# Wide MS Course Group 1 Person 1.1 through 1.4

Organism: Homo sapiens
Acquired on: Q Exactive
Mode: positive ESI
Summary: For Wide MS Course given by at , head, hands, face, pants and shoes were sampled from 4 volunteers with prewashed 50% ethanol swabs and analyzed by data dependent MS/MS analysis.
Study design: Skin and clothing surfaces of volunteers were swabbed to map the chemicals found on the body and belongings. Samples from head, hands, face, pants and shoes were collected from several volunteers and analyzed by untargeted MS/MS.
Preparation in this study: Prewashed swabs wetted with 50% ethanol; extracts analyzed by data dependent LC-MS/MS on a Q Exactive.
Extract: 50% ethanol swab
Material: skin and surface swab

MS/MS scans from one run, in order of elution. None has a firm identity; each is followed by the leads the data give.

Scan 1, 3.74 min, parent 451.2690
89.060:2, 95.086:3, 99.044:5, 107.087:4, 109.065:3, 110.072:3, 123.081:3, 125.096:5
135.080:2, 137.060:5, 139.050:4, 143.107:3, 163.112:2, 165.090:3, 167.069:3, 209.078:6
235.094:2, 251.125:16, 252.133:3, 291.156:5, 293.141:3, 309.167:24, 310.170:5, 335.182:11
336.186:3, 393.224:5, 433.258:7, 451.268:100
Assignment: Mass differences fit H2O to 433.258. Fragments with one fitting formula: 139.050 C6H7N2O2+, 135.080 C9H11O+, 125.096 C8H13O+, 123.081 C8H11O+, 109.065 C7H9O+, 99.044 C5H7O2+, 95.086 C7H11+, 89.060 C4H9O2+. Formula: undetermined. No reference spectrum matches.

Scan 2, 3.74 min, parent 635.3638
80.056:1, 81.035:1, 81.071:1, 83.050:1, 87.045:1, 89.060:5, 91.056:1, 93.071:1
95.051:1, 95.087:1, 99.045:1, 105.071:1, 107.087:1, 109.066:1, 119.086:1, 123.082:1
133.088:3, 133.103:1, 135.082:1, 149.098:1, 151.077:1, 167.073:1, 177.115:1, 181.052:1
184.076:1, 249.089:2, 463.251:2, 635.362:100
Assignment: Fragments with one fitting formula: 119.086 C9H11+, 89.060 C4H9O2+. Often a marker: 89.060 (polyethylene glycol unit); isomers are possible. Formula: undetermined. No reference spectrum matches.

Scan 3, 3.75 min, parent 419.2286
83.086:61 = C6H11+, 89.060:15 = C4H9O2+, 93.070:13 = C7H9+, 95.086:10 = C7H11+, 97.102:45 = C7H13+, 107.086:17 = C8H11+, 111.081:45 = C7H11O+, 121.065:20 = C8H9O+
125.096:76 = C8H13O+, 135.082:10, 139.077:10, 153.093:10, 157.086:27 = C8H13O3+, 167.073:11, 171.102:14 = C9H15O3+, 175.096:69 = C8H15O4+
189.112:74 = C9H17O4+, 213.112:78 = C11H17O4+, 214.116:11, 227.128:100 = C12H19O4+, 228.131:15, 231.122:76 = C11H19O5+, 232.130:11, 245.138:91 = C12H21O5+
246.141:15, 383.206:24 = C20H31O7+ (loss of 2 H2O), 401.217:62 = C20H33O8+ (loss of H2O), 402.220:16
Assignment: Tentative composition C20H35O9+.

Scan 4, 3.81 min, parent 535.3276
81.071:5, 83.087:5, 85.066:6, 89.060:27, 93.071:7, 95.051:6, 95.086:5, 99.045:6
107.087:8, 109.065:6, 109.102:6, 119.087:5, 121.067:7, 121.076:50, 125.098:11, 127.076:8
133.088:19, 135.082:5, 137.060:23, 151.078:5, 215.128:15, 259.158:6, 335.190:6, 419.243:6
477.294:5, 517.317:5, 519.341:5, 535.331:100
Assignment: Mass differences fit H2O to 517.317. Fragments with one fitting formula: 127.076 C7H11O2+, 121.076 C7H9N2+, 109.102 C8H13+, 109.065 C7H9O+, 99.045 C5H7O2+, 95.086 C7H11+, 89.060 C4H9O2+. Often a marker: 89.060 (polyethylene glycol unit); isomers are possible. Formula: undetermined. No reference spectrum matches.

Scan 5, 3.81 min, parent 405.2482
79.055:13 = C6H7+, 81.070:10 = C6H9+, 83.086:19 = C6H11+, 93.070:5 = C7H9+, 95.086:4, 97.102:74 = C7H13+, 98.105:6, 107.086:25 = C8H11+
125.096:100 = C8H13O+, 126.100:10, 135.080:7 = C9H11O+, 143.107:14 = C8H15O2+, 153.091:12 = C9H13O2+, 171.101:21 = C9H15O3+, 189.112:91 = C9H17O4+, 190.115:10
199.133:5 = C11H19O3+, 217.143:77 = C11H21O4+, 218.147:11, 227.128:40 = C12H19O4+, 228.131:6, 245.138:75 = C12H21O5+, 246.142:11, 369.227:19 = C20H33O6+ (loss of 2 H2O)
370.230:5, 371.205:5, 387.237:54 = C20H35O7+ (loss of H2O), 388.241:14
Assignment: Tentative composition C20H37O8+.

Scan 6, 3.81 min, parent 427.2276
79.055:2 = C6H7+, 81.070:3 = C6H9+, 83.086:2 = C6H11+, 93.070:3 = C7H9+, 95.049:2 = C6H7O+, 95.086:2 = C7H11+, 97.102:5 = C7H13+, 99.044:4 = C5H7O2+
107.086:5 = C8H11+, 109.065:2 = C7H9O+, 109.102:2 = C8H13+, 123.044:4 = C7H7O2+, 123.080:2 = C8H11O+, 125.096:6 = C8H13O+, 133.101:2, 135.081:2 = C9H11O+
143.107:2 = C8H15O2+, 149.097:2 = C10H13O+, 183.100:3 = C8H16NaO3+, 183.140:2, 189.115:3, 211.094:18 = C9H16NaO4+, 212.097:2, 217.143:7 = C11H21O4+
239.125:5 = C11H20NaO4+, 267.120:7 = C12H20NaO5+, 275.128:4, 427.229:100 = C20H36NaO8+ precursor
Assignment: Tentative composition C20H36NaO8+.

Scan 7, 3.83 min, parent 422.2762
79.055:13 = C6H7+, 81.070:11 = C6H9+, 83.086:18 = C6H11+, 89.060:11 = C4H9O2+, 93.070:8 = C7H9+, 97.102:67 = C7H13+, 107.086:24 = C8H11+, 121.065:13 = C8H9O+
125.096:91 = C8H13O+, 126.100:10, 133.086:8, 135.081:8 = C9H11O+, 143.107:16 = C8H15O2+, 153.091:11 = C9H13O2+, 171.102:15 = C9H15O3+, 189.112:90 = C9H17O4+
190.115:10, 199.132:6 = C11H19O3+, 217.143:84 = C11H21O4+, 218.147:13, 227.128:45 = C12H19O4+, 228.131:6, 245.138:81 = C12H21O5+, 246.142:14
369.227:28 = C20H33O6+ (loss of 2 H2O + NH3), 370.230:9, 387.237:100 = C20H35O7+ (loss of H2O + NH3), 388.241:29
Assignment: Tentative composition C20H40NO8+.

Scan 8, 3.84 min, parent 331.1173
81.070:8 = C6H9+, 93.070:10 = C7H9+, 95.086:11 = C7H11+, 97.065:7 = C6H9O+, 99.045:9 = C5H7O2+, 107.086:8 = C8H11+, 109.065:11 = C7H9O+, 109.101:7 = C8H13+
123.081:12 = C8H11O+, 125.096:10 = C8H13O+, 133.103:9, 137.060:53 = C8H9O2+, 149.060:22 = C9H9O2+, 151.112:11 = C10H15O+, 167.070:56 = C9H11O3+, 169.122:11
175.114:10, 183.081:9 = C13H11O+, 211.075:15 = C14H11O2+, 215.146:7, 225.091:7 = C15H13O2+, 233.154:18, 238.066:9, 243.102:7 = C15H15O3+ (loss of C3H4O3)
251.164:41, 271.096:9 = C16H15O4+ (loss of C2H4O2), 288.099:17 = C16H16O5+•, 331.117:100 = C18H19O6+ precursor
Assignment: Ion formula C18H19O6+; adduct and structure open. This scan alone may not settle the call.

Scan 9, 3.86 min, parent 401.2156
81.070:22 = C6H9+, 83.086:100 = C6H11+, 93.071:23, 95.050:16 = C6H7O+, 95.086:24 = C7H11+, 97.065:15 = C6H9O+, 97.102:66 = C7H13+, 99.044:24 = C5H7O2+
107.086:35 = C8H11+, 109.065:16 = C7H9O+, 109.101:23 = C8H13+, 111.081:49 = C7H11O+, 121.066:19, 123.082:16, 125.098:95, 135.081:15 = C9H11O+
139.075:16 = C8H11O2+, 151.112:16 = C10H15O+, 153.093:16, 157.088:25, 167.073:37, 171.104:16, 175.097:59 = C8H15O4+, 189.112:63 = C9H17O4+
213.112:35 = C11H17O4+, 227.127:46 = C12H19O4+, 330.110:16, 401.217:64 = C20H33O8+ precursor
Assignment: Tentative composition C20H33O8+. This scan alone may not settle the call.

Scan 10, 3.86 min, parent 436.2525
81.070:18 = C6H9+, 83.086:30 = C6H11+, 89.060:16 = C4H9O2+, 93.070:22 = C7H9+, 95.086:18 = C7H11+, 97.102:27 = C7H13+, 99.045:17 = C5H7O2+, 107.086:27 = C8H11+
109.102:18 = C8H13+, 111.081:27 = C7H11O+, 119.086:13 = C9H11+, 123.044:18 = C7H7O2+, 123.081:14 = C8H11O+, 125.096:56 = C8H13O+, 133.101:14, 135.080:14 = C9H11O+
153.091:14 = C9H13O2+, 157.088:17, 175.097:34 = C8H15O4+, 189.112:40 = C9H17O4+, 213.112:70 = C11H17O4+, 227.128:100 = C12H19O4+, 228.134:14, 231.122:33 = C11H19O5+
245.138:37 = C12H21O5+, 383.205:26 = C20H31O7+ (loss of 2 H2O + NH3), 401.217:97 = C20H33O8+ (loss of H2O + NH3), 402.220:35
Assignment: Tentative composition C20H38NO9+.

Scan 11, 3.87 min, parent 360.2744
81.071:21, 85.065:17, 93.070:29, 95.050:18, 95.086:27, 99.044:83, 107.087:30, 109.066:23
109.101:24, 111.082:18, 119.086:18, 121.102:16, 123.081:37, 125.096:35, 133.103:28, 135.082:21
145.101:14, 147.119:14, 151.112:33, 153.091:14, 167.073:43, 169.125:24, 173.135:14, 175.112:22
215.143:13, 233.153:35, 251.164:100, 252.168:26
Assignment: Tentative composition C19H38NO5+. This spectrum alone may not be enough to confirm it.

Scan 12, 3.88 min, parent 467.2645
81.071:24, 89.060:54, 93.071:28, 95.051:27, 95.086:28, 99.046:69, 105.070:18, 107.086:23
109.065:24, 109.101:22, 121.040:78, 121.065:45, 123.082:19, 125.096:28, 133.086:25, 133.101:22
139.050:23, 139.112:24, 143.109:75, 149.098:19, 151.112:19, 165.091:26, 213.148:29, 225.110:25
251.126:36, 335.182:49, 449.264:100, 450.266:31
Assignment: Fragments with one fitting formula: 151.112 C10H15O+, 139.112 C9H15O+, 139.050 C6H7N2O2+, 125.096 C8H13O+, 121.065 C8H9O+, 109.101 C8H13+, 109.065 C7H9O+, 107.086 C8H11+, 105.070 C8H9+, 95.086 C7H11+, 89.060 C4H9O2+, 81.071 C6H9+. Often a marker: 89.060 (polyethylene glycol unit); isomers are possible. Formula: undetermined. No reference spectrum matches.

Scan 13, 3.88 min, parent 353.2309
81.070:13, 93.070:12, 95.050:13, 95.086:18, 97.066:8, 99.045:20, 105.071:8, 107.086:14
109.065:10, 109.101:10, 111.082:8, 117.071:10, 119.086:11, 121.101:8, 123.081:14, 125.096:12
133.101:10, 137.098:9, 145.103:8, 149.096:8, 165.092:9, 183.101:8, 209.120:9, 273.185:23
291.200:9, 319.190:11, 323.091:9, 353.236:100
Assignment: Fragments with one fitting formula: 165.092 C10H13O2+, 149.096 C10H13O+, 125.096 C8H13O+, 123.081 C8H11O+, 121.101 C9H13+, 119.086 C9H11+, 109.101 C8H13+, 109.065 C7H9O+, 107.086 C8H11+, 99.045 C5H7O2+, 95.086 C7H11+, 95.050 C6H7O+, 93.070 C7H9+, 81.070 C6H9+. Formula candidates: C20H33O5+ 0.20. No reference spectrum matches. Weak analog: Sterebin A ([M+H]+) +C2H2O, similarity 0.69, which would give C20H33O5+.

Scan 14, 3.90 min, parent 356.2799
79.055:2 = C6H7+, 81.070:11 = C6H9+, 83.086:2 = C6H11+, 84.081:6 = C5H10N+, 93.070:2 = C7H9+, 95.086:7 = C7H11+, 97.065:1 = C6H9O+, 97.102:2 = C7H13+
99.044:2 = C5H7O2+, 107.086:2 = C8H11+, 109.065:1 = C7H9O+, 109.101:2 = C8H13+, 111.081:1 = C7H11O+, 121.101:2 = C9H13+, 123.117:25 = C9H15+, 124.120:3
125.096:2 = C8H13O+, 137.060:3 = C8H9O2+, 139.112:2 = C9H15O+, 140.143:12 = C9H18N+, 141.147:1, 169.086:2 = C9H13O3+, 215.131:1, 217.147:3
307.096:2, 325.107:1, 327.121:2, 356.279:100 = C20H38NO4+ precursor
Assignment: Ion C20H38NO4+, likely [M+H]+ of C20H37NO4; structure open. Likely class: Fatty Acyls. This scan alone may not settle the call.
Chance of each structure for C20H37NO4 [M+H]+: 0.18 COC(=O)CCCCCCCCC(=O)OC1CC(C)(C)NC(C)(C)C1 (in silico); 0.82 not listed

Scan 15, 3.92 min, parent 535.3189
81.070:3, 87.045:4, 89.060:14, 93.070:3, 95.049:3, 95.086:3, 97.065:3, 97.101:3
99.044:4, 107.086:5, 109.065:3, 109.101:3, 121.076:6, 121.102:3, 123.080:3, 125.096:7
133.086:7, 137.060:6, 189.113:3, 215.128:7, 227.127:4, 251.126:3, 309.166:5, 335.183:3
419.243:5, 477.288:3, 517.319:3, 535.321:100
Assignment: Fragments with one fitting formula: 125.096 C8H13O+, 123.080 C8H11O+, 121.102 C9H13+, 121.076 C7H9N2+, 109.101 C8H13+, 109.065 C7H9O+, 107.086 C8H11+, 99.044 C5H7O2+, 97.101 C7H13+, 97.065 C6H9O+, 95.086 C7H11+, 95.049 C6H7O+, 93.070 C7H9+, 89.060 C4H9O2+, 87.045 C4H7O2+, 81.070 C6H9+. Often a marker: 89.060 (polyethylene glycol unit); isomers are possible. Formula: undetermined. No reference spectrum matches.

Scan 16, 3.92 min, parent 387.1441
79.055:30 = C6H7+, 81.071:34 = C6H9+, 83.086:34 = C6H11+, 89.060:36 = C4H9O2+, 93.070:45 = C7H9+, 95.050:28 = C6H7O+, 95.086:41 = C7H11+, 97.102:69 = C7H13+
99.044:34 = C5H7O2+, 107.049:27 = C7H7O+, 107.086:62 = C8H11+, 109.102:29 = C8H13+, 119.087:28, 121.103:28, 123.044:27 = C7H7O2+, 123.080:35 = C8H11O+
125.096:100 = C8H13O+, 137.060:76 = C8H9O2+, 143.108:24, 165.093:29, 167.070:58 = C9H11O3+, 181.050:37 = C9H9O4+, 183.102:32 = C10H15O3+, 189.115:48
191.070:33 = C11H11O3+, 305.081:32 = C19H13O4+ (loss of C2H10O3), 337.107:42 = C20H17O5+ (loss of CH6O2), 387.148:28 = C21H23O7+ precursor
Assignment: Tentative composition C21H23O7+. This scan alone may not settle the call.

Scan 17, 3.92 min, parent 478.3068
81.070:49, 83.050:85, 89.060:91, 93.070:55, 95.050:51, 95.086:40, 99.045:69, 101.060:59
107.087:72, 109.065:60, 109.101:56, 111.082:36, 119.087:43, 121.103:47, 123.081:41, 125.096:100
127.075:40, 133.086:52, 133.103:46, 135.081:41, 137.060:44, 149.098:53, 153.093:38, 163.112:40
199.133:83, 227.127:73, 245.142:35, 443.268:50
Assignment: Fragments with one fitting formula: 163.112 C11H15O+, 135.081 C9H11O+, 127.075 C7H11O2+, 125.096 C8H13O+, 123.081 C8H11O+, 109.101 C8H13+, 109.065 C7H9O+, 101.060 C5H9O2+, 99.045 C5H7O2+, 95.086 C7H11+, 95.050 C6H7O+, 93.070 C7H9+, 89.060 C4H9O2+, 83.050 C5H7O+, 81.070 C6H9+. Often a marker: 89.060 (polyethylene glycol unit); isomers are possible. Formula: undetermined. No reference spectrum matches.

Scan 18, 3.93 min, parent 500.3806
81.070:3, 87.045:4, 89.060:7 = C4H9O2+ from *COC(C)CO, 93.070:3, 95.051:3, 95.087:3, 97.065:4, 99.044:9 = C5H7O2+
99.081:6 = C6H11O+, 101.097:3, 107.087:4, 109.065:4, 109.103:3, 115.076:13 = C6H11O2+, 117.091:100 = C6H13O2+, 118.096:7
123.081:3, 125.096:4, 133.088:4, 175.133:42 = C9H19O3+, 176.136:5, 199.133:4 = C11H19O3+, 233.174:16 = C12H25O4+, 234.182:3
251.186:3, 291.216:4, 447.347:6, 483.355:5 = C24H51O9+ (loss of NH3)
Assignment: [M+NH4]+ of C24H50O9, probably PPG (8), CC(O)COC(C)COC(C)COC(C)COC(C)COC(C)COC(C)COC(C)CO. Likely class: Organooxygen compounds.
Chance of each structure for C24H50O9 [M+NH4]+: 0.74 PPG (8), CC(O)COC(C)COC(C)COC(C)COC(C)COC(C)COC(C)COC(C)CO; 0.05 OCCCOCCCOCCCOCCCOCCCOCCCOCCCOCCCO; 0.04 CC(O)COC(C)COC(C)COC(C)COCC(C)OCC(C)OCC(C)OCC(C)O; 0.17 not listed

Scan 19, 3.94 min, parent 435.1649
81.071:5 = C6H9+, 85.066:4, 89.060:4 = C4H9O2+, 93.070:6 = C7H9+, 95.050:4 = C6H7O+, 95.086:5 = C7H11+, 99.045:7 = C5H7O2+, 107.087:5
109.065:6 = C7H9O+, 109.102:4 = C8H13+, 121.066:5, 121.101:5 = C9H13+, 123.081:7 = C8H11O+, 125.060:4 = C7H9O2+, 125.096:8 = C8H13O+, 133.103:4
149.060:8 = C9H9O2+, 149.098:4, 153.093:6, 167.073:9, 175.112:4 = C12H15O+, 177.054:7 = C10H9O3+, 181.049:9 = C9H9O4+, 181.086:6 = C10H13O3+
208.073:6 = C11H12O4+•, 209.081:13 = C11H13O4+, 377.232:4, 435.164:100 = C22H27O9+ precursor
Assignment: Tentative composition C22H27O9+. This ion alone may not settle the call.
